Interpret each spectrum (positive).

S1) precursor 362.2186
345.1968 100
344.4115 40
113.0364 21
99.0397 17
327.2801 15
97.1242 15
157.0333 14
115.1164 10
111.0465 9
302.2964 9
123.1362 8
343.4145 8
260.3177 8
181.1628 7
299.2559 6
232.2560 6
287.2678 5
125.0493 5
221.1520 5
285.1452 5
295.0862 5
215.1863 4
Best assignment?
Composition C17H32NO7+; not identified further. A better scan would help confirm this. Retention 7.1 min.

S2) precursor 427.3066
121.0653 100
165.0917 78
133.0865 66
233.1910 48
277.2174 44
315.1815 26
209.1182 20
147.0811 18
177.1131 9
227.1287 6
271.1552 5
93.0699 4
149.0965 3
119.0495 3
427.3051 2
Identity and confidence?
[M+H]+ of C24H42O6; best candidate, uncertain: CC(C)(C)CC(C)(C)c1ccc(OCCOCCOCCOCCOCCO)cc1. Class: Benzene and substituted derivatives. Retention 6.2 min.
Possible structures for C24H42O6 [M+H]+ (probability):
  CC(C)(C)CC(C)(C)c1ccc(OCCOCCOCCOCCOCCO)cc1: 0.69
  CCCCCC(C)(C)c1ccc(OCCOCCOCCOCCOCCO)cc1: 0.04
  something else: 0.27
Peak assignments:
  427.3051: C24H43O6+ precursor
  315.1815: C16H27O6+
  277.2174: C18H29O2+
  271.1552: C14H23O5+
  233.1910: C16H25O+
  227.1287: C12H19O4+
  209.1182: C12H17O3+
  165.0917: C10H13O2+
  147.0811: C10H11O+
  121.0653: C8H9O+

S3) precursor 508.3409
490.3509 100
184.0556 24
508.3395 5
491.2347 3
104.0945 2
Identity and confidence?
Tentative composition C25H51NO7P+. A better scan would help confirm this. Much of the strong signal is not assigned to this ion. Retention 7.2 min.

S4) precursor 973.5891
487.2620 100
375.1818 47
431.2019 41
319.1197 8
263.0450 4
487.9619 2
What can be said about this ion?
Tentative composition C58H87O8P2+. A better scan would help confirm this. Retention 6.1 min.
Possible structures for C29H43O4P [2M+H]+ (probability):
  CC(C)(C)c1cc2c(c(C(C)(C)C)c1)OP(=O)(O)Oc1c(cc(C(C)(C)C)cc1C(C)(C)C)C2: 0.30
  something else: 0.70
Peak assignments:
  431.2019: C31H27O2+

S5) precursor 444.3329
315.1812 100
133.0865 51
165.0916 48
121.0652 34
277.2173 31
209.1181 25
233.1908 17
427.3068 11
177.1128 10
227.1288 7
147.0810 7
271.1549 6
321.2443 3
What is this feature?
Likely CC(C)(C)CC(C)(C)c1ccc(OCCOCCOCCOCCOCCO)cc1 (C24H42O6, [M+NH4]+). Retention 6.2 min.
Possible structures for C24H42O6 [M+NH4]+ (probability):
  CC(C)(C)CC(C)(C)c1ccc(OCCOCCOCCOCCOCCO)cc1: 0.71
  CCCCCC(C)(C)c1ccc(OCCOCCOCCOCCOCCO)cc1: 0.04
  something else: 0.25
Peak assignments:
  427.3068: C24H43O6+ (NH3 lost)
  315.1812: C16H27O6+ from *c1ccc(OCCOCCOCCOCCOCCO)cc1
  271.1549: C14H23O5+
  233.1908: C16H25O+ from *CCOc1ccc(C(C)(C)CC(C)(C)C)cc1
  227.1288: C12H19O4+
  209.1181: C12H17O3+
  165.0916: C10H13O2+
  147.0810: C10H11O+
  121.0652: C8H9O+

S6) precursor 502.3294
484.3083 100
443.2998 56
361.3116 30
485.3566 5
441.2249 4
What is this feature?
Tentative composition C26H49NO6P+. A better scan would help confirm this. Retention 6.9 min.

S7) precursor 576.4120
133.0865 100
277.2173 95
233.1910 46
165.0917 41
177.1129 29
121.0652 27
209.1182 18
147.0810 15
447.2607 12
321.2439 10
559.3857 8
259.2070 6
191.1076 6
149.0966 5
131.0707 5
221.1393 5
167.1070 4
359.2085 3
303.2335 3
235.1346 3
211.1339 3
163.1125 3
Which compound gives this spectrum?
[M+NH4]+ of C30H54O9; best candidate, uncertain: Anapoe-X-114, CC(C)(C)CC(C)(C)c1ccc(OCCOCCOCCOCCOCCOCCOCCOCCO)cc1. Class: Benzene and substituted derivatives. Retention 6.0 min.
Possible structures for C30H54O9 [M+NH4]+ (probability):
  Anapoe-X-114, CC(C)(C)CC(C)(C)c1ccc(OCCOCCOCCOCCOCCOCCOCCOCCO)cc1: 0.61
  something else: 0.39
Peak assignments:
  559.3857: C30H55O9+ (NH3 lost)
  447.2607: C22H39O9+
  277.2173: C18H29O2+
  259.2070: C18H27O+
  233.1910: C16H25O+
  221.1393: C10H21O5+
  209.1182: C12H17O3+
  191.1076: C12H15O2+
  177.1129: C8H17O4+
  165.0917: C10H13O2+
  149.0966: C10H13O+
  147.0810: C10H11O+
  133.0865: C6H13O3+
  131.0707: C6H11O3+
  121.0652: C8H9O+

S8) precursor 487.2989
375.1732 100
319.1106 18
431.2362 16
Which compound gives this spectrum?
[M+H]+ of C29H43O4P; best candidate, uncertain: CC(C)(C)c1cc2c(c(C(C)(C)C)c1)OP(=O)(O)Oc1c(cc(C(C)(C)C)cc1C(C)(C)C)C2. Retention 5.8 min.
Possible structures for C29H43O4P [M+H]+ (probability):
  CC(C)(C)c1cc2c(c(C(C)(C)C)c1)OP(=O)(O)Oc1c(cc(C(C)(C)C)cc1C(C)(C)C)C2: 0.54
  CC(C)(C)c1ccc2c(C(C)(C)C)c1Cc1c(C(C)(C)C)ccc(c1C(C)(C)C)OP(=O)(O)O2: 0.04
  COP1(=O)Oc2c(cc(C(C)(C)C)cc2C(C)(C)C)-c2cc(C(C)(C)C)cc(C(C)(C)C)c2O1: 0.04
  CC(C)(C)c1cc2c(c(C(C)(C)C)c1)Cc1c(cc(C(C)(C)C)cc1C(C)(C)C)OP(=O)(O)O2: 0.04
  something else: 0.34
Peak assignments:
  431.2362: C25H36O4P+ (C4H8 lost)
  375.1732: C21H28O4P+
  319.1106: C17H20O4P+

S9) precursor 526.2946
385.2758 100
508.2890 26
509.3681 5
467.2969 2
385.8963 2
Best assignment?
Tentative composition C30H36N7O2+. A better scan would help confirm this. Retention 6.6 min.

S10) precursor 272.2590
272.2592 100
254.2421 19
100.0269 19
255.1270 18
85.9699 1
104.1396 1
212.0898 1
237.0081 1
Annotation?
Composition C16H34NO2+; not identified further. Retention 5.8 min.

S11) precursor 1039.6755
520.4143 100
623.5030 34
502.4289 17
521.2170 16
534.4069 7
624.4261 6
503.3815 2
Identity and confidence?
Tentative composition C52H101N2O14P2+. A better scan would help confirm this. Much of the strong signal is not assigned to this ion. Retention 6.9 min.

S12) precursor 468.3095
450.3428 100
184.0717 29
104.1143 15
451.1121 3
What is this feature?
Composition C22H47NO7P+; not identified further. Much of the strong signal is not assigned to this ion. Retention 6.3 min.

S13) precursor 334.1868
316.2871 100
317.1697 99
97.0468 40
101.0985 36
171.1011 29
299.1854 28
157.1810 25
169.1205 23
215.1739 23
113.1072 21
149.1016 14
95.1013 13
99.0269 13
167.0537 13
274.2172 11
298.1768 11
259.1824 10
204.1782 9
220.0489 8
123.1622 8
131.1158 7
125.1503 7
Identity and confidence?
Composition C15H28NO7+; not identified further. A better scan would help confirm this. Retention 7.4 min.

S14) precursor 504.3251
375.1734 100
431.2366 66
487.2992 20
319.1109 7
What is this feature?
Tentative composition C29H47NO4P+. Retention 6.0 min.
Possible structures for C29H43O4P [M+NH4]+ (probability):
  CC(C)(C)c1cc2c(c(C(C)(C)C)c1)OP(=O)(O)Oc1c(cc(C(C)(C)C)cc1C(C)(C)C)C2: 0.47
  something else: 0.53
Peak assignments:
  487.2992: C29H44O4P+ (NH3 lost)
  431.2366: C25H36O4P+ (C4H11N lost)
  375.1734: C21H28O4P+
  319.1109: C17H20O4P+

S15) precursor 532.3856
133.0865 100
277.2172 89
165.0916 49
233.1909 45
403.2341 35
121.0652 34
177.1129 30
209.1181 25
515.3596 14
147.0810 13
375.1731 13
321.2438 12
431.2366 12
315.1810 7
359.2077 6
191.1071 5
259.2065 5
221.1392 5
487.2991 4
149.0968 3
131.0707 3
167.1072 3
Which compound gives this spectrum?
Likely CC(C)(C)CC(C)(C)c1ccc(OCCOCCOCCOCCOCCOCCOCCO)cc1 (C28H50O8, [M+NH4]+). Class: Benzene and substituted derivatives. Retention 6.0 min.
Possible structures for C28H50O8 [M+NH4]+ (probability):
  CC(C)(C)CC(C)(C)c1ccc(OCCOCCOCCOCCOCCOCCOCCO)cc1: 0.73
  something else: 0.27
Peak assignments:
  515.3596: C28H51O8+ (NH3 lost)
  403.2341: C20H35O8+ from *c1ccc(OCCOCCOCCOCCOCCOCCOCCO)cc1
  359.2077: C18H31O7+
  315.1810: C16H27O6+
  277.2172: C18H29O2+ from *CCOCCOc1ccc(C(C)(C)CC(C)(C)C)cc1
  259.2065: C18H27O+
  233.1909: C16H25O+ from *CCOc1ccc(C(C)(C)CC(C)(C)C)cc1
  209.1181: C12H17O3+
  191.1071: C12H15O2+
  165.0916: C10H13O2+
  147.0810: C10H11O+
  121.0652: C8H9O+

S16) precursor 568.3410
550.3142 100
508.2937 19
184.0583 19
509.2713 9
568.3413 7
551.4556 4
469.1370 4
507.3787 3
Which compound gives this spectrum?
Composition C30H51NO7P+; not identified further. A better scan would help confirm this. Much of the strong signal is not assigned to this ion. Retention 6.7 min.

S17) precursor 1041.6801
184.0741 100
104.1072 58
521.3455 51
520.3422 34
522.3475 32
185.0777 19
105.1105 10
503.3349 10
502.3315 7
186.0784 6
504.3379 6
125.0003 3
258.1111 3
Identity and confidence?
Tentative composition C52H101N2O14P2+. The selected precursor is its M+2 isotope peak. Retention 6.9 min.

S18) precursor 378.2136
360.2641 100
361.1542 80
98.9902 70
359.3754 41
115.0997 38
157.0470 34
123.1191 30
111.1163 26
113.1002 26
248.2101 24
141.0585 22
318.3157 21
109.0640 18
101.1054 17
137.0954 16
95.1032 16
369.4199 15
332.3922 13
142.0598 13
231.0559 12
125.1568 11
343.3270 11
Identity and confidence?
No annotation. Retention 6.4 min.

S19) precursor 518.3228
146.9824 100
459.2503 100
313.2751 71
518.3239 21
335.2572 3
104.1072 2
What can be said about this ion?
Tentatively the lipid LPC 16:0 (C24H50NO7P, [M+Na]+). Retention 7.2 min.
Peak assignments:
  518.3239: C24H50NNaO7P+ precursor
  459.2503: C21H41NaO7P+ (C3H9N lost)
  313.2751: C19H37O3+
  146.9824: C2H5NaO4P+

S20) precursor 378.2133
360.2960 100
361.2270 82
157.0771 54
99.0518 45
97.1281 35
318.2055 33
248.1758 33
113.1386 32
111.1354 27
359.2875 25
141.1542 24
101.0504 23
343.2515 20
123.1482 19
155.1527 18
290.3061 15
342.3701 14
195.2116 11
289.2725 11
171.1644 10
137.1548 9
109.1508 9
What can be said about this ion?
Tentative composition C17H32NO8+. A better scan would help confirm this. Much of the strong signal is not assigned to this ion. Retention 7.1 min.

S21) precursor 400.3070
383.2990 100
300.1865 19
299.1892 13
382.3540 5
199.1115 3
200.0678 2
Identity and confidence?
Composition C22H42NO5+; not identified further. A better scan would help confirm this. Much of the strong signal is not assigned to this ion. Retention 6.4 min.

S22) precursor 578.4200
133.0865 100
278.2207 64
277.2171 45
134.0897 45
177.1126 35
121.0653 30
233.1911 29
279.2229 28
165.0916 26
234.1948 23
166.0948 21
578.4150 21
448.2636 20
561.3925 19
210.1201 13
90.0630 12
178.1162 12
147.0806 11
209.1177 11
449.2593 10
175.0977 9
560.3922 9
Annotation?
Mass differences fit NH3 to 561.3925. By mass alone: 133.0865 C6H13O3+, 121.0653 C8H9O+. Retention 5.9 min.

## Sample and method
Instrument: LTQ Velos ETD
This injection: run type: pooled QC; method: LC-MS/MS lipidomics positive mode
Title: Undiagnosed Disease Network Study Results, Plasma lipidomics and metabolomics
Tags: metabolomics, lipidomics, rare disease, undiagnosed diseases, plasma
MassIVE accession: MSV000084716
